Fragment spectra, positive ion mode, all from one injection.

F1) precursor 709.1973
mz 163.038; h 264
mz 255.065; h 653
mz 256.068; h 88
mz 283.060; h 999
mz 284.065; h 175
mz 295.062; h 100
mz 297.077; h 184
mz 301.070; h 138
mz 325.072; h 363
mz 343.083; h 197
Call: Tentative composition C32H37O18+. This scan alone may not settle the call. Eluted at 1.2 min.

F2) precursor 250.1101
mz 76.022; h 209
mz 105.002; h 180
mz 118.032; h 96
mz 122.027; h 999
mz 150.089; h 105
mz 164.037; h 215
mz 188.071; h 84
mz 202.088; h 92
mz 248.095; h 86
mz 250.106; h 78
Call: Candidate ion formulas, none certain: C10H20NO4S+ (47% of fragment height). Eluted at 1.8 min.

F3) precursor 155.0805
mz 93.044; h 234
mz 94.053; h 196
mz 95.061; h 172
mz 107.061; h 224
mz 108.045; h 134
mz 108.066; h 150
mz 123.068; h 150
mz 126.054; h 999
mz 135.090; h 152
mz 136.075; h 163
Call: Low-mass fragments fit 108.066 C3H10NO3+, 93.044 C5H5N2+. Eluted at 0.4 min.

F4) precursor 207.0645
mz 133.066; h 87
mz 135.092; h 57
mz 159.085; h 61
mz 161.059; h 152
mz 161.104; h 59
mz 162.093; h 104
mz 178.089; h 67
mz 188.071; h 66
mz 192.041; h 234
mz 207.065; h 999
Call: Tentative composition C11H11O4+. Eluted at 4.0 min.

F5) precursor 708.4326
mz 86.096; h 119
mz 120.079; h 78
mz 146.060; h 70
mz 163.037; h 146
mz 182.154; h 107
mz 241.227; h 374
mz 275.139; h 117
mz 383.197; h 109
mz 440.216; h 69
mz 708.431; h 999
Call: Low-mass fragments fit 86.096 C5H12N+. Commonly read as 86.096 (leucine or isoleucine immonium), though other structures fit. Eluted at 4.9 min.

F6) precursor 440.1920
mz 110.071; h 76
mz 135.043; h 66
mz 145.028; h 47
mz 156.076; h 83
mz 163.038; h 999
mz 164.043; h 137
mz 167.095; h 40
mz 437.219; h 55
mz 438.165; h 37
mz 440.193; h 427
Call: Low-mass fragments fit 156.076 C6H10N3O2+, 110.071 C5H8N3+. Eluted at 1.1 min.

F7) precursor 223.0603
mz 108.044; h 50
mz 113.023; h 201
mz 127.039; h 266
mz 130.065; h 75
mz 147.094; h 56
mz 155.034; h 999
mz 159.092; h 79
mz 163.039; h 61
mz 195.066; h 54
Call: Tentative composition C11H11O5+. Eluted at 4.4 min.
Possible structures for C11H10O5 [M+H]+ (probability): COC1=CC(=O)C(OC(=O)C2CC2)=CC1=O, p=0.09; methyl 2-(cyclopropanecarbonyl)-6-oxopyran-3-carboxylate, COC(=O)c1ccc(=O)oc1C(=O)C1CC1, p=0.05; something else, p=0.86

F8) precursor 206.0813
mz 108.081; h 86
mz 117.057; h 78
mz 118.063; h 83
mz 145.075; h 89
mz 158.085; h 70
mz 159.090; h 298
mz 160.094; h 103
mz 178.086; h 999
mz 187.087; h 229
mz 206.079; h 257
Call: Tentative composition C11H12NO3+. This scan alone may not settle the call. Eluted at 3.3 min.

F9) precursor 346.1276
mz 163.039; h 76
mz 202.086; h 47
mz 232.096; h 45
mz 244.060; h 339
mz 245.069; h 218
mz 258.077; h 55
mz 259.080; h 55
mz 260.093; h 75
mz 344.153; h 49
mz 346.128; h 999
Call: Tentative composition C18H20NO6+. Eluted at 2.3 min.

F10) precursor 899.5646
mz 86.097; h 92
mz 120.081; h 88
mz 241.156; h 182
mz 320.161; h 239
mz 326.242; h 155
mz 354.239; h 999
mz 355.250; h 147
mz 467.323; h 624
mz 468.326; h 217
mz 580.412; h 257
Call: Low-mass fragments fit 120.081 C8H10N+, 86.097 C5H12N+. Eluted at 5.9 min.

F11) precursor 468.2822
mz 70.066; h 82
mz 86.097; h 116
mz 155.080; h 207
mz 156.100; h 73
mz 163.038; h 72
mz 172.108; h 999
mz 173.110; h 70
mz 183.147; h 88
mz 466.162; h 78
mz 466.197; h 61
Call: Fragments: 172.108 C7H14N3O2+, 86.097 C5H12N+, 70.066 C4H8N+. Tentative composition C22H38N5O6+. Eluted at 4.5 min.

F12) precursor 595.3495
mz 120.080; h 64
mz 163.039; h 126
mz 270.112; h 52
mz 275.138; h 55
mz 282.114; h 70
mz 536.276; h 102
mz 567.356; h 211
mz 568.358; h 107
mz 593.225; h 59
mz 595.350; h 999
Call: Losses from the precursor: CO to 567.356, C3H9N to 536.276. Low-mass fragments fit 120.080 C8H10N+. Commonly read as 120.080 (phenylalanine immonium), though other structures fit. Eluted at 4.4 min.

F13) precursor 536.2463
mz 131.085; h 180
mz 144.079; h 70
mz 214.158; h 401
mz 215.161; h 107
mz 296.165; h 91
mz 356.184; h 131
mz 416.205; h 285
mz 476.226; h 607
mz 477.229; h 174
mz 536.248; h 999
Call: Losses from the precursor: C2H4O2 to 476.226, C6H12O6 to 356.184. Low-mass fragments fit 131.085 C10H11+. Eluted at 6.1 min.

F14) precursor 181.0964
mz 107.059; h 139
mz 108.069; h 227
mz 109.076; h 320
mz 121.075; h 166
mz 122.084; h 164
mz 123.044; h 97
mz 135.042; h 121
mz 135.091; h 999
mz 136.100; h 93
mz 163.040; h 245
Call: The ion is C9H13N2O2+. This scan alone may not settle the call. Eluted at 2.5 min.

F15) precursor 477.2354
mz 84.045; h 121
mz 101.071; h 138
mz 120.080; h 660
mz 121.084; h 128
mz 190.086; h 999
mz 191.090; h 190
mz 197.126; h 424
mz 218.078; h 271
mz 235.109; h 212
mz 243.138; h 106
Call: Low-mass fragments fit 120.080 C8H10N+, 101.071 C4H9N2O+. Commonly read as 120.080 (phenylalanine immonium), though other structures fit. Eluted at 4.8 min.

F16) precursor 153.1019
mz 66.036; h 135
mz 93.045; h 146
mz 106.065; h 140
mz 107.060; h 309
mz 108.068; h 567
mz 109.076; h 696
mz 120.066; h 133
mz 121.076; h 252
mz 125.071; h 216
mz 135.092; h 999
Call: Tentative composition C8H13N2O+. The call may need more than this one scan. Eluted at 1.3 min.

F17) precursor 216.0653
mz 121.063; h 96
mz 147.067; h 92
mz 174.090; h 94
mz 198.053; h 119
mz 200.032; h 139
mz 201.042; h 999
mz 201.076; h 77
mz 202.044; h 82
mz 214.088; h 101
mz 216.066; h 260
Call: Likely formula C12H9NO3 ([M+H]+, ion C12H10NO3+). Eluted at 0.8 min.
Possible structures for C12H9NO3 [M+H]+ (probability): Robustine, COc1c2ccoc2nc2c(O)cccc12, p=0.14; Confusameline, COc1c2ccc(O)cc2nc2occc12, p=0.06; something else, p=0.80

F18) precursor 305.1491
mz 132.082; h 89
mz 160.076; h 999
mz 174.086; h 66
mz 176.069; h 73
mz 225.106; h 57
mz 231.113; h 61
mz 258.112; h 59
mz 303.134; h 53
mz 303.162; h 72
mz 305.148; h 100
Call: Likely formula C16H20N2O4 ([M+H]+, ion C16H21N2O4+). Eluted at 2.9 min.

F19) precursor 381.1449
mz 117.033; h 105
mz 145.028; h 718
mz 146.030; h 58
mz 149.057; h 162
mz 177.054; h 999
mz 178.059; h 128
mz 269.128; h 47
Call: [M+H]+ of C21H20N2O5; probably COc1cc(C=CC(=O)NC(Cc2c[nH]c3ccccc23)C(=O)O)ccc1O or a near isomer. Eluted at 4.8 min.
Possible structures for C21H20N2O5 [M+H]+ (probability): COc1cc(C=CC(=O)NC(Cc2c[nH]c3ccccc23)C(=O)O)ccc1O, p=0.45; COc1cc(C=CC(=O)OC(=O)C(N)Cc2c[nH]c3ccccc23)ccc1O (in silico), p=0.05; something else, p=0.50

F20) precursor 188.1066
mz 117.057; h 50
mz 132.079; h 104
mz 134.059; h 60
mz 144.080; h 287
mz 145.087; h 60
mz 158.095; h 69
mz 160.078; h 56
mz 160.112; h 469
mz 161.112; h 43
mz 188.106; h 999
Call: Tentative composition C12H14NO+. Eluted at 0.4 min.

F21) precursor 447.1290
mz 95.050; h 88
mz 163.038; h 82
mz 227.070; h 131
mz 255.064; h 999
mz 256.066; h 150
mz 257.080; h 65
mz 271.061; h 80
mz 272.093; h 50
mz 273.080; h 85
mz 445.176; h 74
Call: Peaks explained: 255.064 C15H11O4+, 227.070 C14H11O3+. Tentative composition C22H23O10+. Eluted at 4.0 min.

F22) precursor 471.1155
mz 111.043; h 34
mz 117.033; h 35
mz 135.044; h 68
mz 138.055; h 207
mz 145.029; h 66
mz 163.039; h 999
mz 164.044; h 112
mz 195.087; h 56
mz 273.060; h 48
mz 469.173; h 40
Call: Candidate ion formulas, none certain: C24H20N2NaO7+ (82% of fragment height); C22H23N4O4S2+ (86% of fragment height). Low-mass fragments fit 138.055 C7H8NO2+. Eluted at 2.8 min.

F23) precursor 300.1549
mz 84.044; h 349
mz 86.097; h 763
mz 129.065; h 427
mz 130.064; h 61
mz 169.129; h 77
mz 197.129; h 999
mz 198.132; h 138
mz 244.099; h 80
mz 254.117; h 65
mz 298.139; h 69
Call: Tentative composition C13H22N3O5+. Eluted at 1.7 min.

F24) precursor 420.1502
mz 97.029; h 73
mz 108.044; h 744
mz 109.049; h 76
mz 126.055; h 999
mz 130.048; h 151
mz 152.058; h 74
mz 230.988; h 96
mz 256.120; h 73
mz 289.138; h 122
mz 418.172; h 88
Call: Fragment formulas: 126.055 C6H8NO2+, 108.044 C6H6NO+. Tentative composition C17H26NO11+. Eluted at 0.3 min.

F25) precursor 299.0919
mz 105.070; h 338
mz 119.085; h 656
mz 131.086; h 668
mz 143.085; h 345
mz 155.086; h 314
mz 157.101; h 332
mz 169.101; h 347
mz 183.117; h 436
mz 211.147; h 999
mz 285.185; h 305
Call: Low-mass fragments fit 169.101 C13H13+, 131.086 C10H11+, 119.085 C9H11+. Eluted at 3.7 min.

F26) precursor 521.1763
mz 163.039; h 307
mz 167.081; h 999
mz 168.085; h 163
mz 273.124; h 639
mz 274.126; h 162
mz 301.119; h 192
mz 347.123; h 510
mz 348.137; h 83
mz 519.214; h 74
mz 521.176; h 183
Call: Low-mass fragments fit 167.081 C8H11N2O2+. Eluted at 1.1 min.

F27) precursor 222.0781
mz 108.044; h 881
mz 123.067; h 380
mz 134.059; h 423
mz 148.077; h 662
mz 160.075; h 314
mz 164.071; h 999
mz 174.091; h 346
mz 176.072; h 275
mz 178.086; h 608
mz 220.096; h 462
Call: Losses from the precursor: CH2O2 to 176.072, C2H2O3 to 148.077. Eluted at 0.5 min.

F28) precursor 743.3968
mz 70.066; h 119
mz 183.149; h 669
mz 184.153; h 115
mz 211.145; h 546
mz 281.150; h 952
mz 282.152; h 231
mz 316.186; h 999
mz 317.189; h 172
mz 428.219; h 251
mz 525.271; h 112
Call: Unassigned. Eluted at 5.3 min.

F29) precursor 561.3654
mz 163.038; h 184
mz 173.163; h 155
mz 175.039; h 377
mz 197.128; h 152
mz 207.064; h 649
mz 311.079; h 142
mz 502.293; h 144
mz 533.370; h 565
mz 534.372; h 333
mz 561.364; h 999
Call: Losses from the precursor: CO to 533.370, C3H9N to 502.293. Eluted at 4.3 min.

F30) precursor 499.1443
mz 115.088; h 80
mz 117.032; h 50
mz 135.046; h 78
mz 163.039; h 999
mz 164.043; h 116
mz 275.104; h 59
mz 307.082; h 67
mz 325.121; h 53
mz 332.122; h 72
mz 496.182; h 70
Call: Tentative composition C22H27O13+. Another ion of the same compound would help confirm this. Eluted at 1.9 min.

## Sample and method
Source given for the study: food metagenome
Instrument: maXis
Material: food and beverage
Extract: ethanol
Method: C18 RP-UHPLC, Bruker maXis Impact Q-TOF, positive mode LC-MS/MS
Data set: Global Foodomics dataset 3500
Tags: food
